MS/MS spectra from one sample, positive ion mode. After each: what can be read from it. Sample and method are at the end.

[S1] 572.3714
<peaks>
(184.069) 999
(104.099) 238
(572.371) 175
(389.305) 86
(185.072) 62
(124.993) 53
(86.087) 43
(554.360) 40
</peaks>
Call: The ion is C30H55NO7P+. RT = 6.8 min

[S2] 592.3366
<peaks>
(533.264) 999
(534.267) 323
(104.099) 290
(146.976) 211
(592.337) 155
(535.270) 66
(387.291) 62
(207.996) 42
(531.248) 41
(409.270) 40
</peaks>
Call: The ion is C30H52NNaO7P+. RT = 6.5 min

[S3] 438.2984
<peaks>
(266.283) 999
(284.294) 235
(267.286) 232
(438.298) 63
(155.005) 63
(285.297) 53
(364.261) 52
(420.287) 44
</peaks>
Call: Probably LPE O-16:1, C21H44NO6P, as [M+H]+. This scan alone may not settle the call. RT = 6.6 min.
Peak assignments: m/z 266.283 C18H36N+ | m/z 284.294 C18H38NO+ | m/z 438.298 precursor

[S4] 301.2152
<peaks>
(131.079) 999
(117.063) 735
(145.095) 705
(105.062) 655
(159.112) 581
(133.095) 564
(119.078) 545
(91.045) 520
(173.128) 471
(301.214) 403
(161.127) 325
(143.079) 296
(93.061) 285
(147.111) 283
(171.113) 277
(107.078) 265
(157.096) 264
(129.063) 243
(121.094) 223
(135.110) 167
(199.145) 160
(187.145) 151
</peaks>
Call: No confident formula. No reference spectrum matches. RT = 6.6 min

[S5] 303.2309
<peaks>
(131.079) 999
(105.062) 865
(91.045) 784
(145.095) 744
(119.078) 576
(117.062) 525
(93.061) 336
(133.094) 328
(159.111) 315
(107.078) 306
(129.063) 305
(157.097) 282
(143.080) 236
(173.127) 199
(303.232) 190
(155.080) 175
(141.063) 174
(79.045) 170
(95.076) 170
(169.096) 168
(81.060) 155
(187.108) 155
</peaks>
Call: Tentative composition C20H31O2+. May be an in-source fragment. Much of the strong signal is not assigned to this ion. RT = 6.9 min

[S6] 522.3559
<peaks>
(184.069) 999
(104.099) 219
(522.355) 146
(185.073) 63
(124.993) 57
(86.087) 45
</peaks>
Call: The ion is C26H53NO7P+. RT = 6.7 min

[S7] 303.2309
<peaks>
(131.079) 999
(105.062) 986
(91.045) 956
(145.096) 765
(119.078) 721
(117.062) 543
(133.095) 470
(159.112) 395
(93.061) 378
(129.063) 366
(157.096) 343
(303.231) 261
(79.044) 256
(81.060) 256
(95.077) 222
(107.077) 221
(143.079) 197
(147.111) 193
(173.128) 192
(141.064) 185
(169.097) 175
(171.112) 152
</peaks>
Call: Tentative composition C20H31O2+. May be an in-source fragment. Much of the strong signal is not assigned to this ion. RT = 6.9 min

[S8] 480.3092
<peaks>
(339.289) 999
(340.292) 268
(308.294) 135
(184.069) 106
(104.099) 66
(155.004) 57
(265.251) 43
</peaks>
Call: Tentative composition C23H47NO7P+. This scan alone may not settle the call. RT = 6.6 min

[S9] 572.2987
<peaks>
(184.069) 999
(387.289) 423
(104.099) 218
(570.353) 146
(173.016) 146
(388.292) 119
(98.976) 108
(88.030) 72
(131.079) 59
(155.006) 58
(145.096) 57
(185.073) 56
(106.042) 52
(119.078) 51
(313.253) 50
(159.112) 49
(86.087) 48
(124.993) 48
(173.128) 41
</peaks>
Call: Tentative composition C28H47NO9P+. RT = 6.6 min

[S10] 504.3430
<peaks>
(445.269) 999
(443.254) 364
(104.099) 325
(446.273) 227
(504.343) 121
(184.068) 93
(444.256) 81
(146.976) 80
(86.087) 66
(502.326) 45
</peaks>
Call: The ion is C24H52NNaO6P+. RT = 6.7 min

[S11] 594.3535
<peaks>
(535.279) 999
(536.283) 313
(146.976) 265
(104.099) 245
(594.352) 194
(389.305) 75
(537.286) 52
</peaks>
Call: Tentative composition C30H54NNaO7P+. RT = 6.8 min

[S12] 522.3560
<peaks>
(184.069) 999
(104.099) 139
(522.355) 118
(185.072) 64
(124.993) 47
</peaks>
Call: The ion is C26H53NO7P+. This scan alone may not settle the call. RT = 6.6 min

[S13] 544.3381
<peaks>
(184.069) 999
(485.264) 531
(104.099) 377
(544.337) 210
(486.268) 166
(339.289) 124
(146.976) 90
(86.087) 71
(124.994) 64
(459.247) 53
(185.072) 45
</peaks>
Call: The ion is C26H52NNaO7P+. Likely class: Glycerophospholipids. This scan alone may not settle the call. RT = 6.9 min.
Peak assignments: m/z 339.289 C24H37N+• | m/z 544.337 precursor

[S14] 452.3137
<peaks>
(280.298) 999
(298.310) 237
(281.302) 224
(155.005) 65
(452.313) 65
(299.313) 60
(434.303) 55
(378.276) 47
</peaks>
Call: A weak lead: LPE O-17:1, C22H46NO6P, [M+H]+. This scan alone may not settle the call. RT = 6.9 min.
Peak assignments: m/z 280.298 C19H38N+ | m/z 298.310 C19H40NO+ | m/z 452.313 precursor

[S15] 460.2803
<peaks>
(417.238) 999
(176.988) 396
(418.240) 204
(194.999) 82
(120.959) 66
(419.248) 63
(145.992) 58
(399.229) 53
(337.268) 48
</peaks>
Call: The ion is C21H44NNaO6P+. This scan alone may not settle the call. RT = 6.6 min

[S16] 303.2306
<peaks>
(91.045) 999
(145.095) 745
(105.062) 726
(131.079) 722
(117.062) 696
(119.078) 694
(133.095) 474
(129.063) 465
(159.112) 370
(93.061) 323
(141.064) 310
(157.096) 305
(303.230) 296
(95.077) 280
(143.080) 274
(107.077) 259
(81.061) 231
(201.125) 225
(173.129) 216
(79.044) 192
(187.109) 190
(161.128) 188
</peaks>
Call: No confident formula. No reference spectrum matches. RT = 6.8 min

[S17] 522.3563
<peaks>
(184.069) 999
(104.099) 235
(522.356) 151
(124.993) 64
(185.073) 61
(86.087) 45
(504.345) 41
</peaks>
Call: The ion is C26H53NO7P+. RT = 6.7 min

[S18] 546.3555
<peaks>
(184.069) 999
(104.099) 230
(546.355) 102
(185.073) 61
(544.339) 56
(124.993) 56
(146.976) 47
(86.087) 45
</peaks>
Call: Tentative composition C28H53NO7P+. RT = 6.6 min

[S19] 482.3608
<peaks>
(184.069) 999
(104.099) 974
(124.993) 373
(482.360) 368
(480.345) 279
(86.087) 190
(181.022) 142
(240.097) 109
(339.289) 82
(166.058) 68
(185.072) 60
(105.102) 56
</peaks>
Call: The ion is C24H53NO6P+. Much of the strong signal is not assigned to this ion. RT = 6.7 min

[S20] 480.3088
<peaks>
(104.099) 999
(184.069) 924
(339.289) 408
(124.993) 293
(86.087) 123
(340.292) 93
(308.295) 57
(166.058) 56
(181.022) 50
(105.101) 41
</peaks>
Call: The ion is C23H47NO7P+. This scan alone may not settle the call. RT = 6.7 min

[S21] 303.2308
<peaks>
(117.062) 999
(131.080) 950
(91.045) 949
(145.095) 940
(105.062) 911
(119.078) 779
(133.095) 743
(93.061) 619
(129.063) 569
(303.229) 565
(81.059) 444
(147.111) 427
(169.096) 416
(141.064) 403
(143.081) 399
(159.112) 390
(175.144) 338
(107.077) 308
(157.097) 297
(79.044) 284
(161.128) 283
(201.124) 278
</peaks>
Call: The ion is C20H31O2+. May be an in-source fragment. Much of the strong signal is not assigned to this ion. RT = 6.8 min

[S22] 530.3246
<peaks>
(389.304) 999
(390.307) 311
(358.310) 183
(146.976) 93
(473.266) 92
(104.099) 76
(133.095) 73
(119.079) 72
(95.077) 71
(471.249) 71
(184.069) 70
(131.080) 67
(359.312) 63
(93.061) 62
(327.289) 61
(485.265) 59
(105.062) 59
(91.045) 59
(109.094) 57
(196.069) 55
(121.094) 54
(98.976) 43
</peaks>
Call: The ion is C27H49NO7P+. RT = 6.7 min

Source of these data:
Organism: Kyphosus vaigiensis
MS platform: maXis
Preparation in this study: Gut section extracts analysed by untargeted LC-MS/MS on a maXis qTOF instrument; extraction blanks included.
Material: stomach
Setting: farmed
Treatment: Gracilaria diet
Dataset: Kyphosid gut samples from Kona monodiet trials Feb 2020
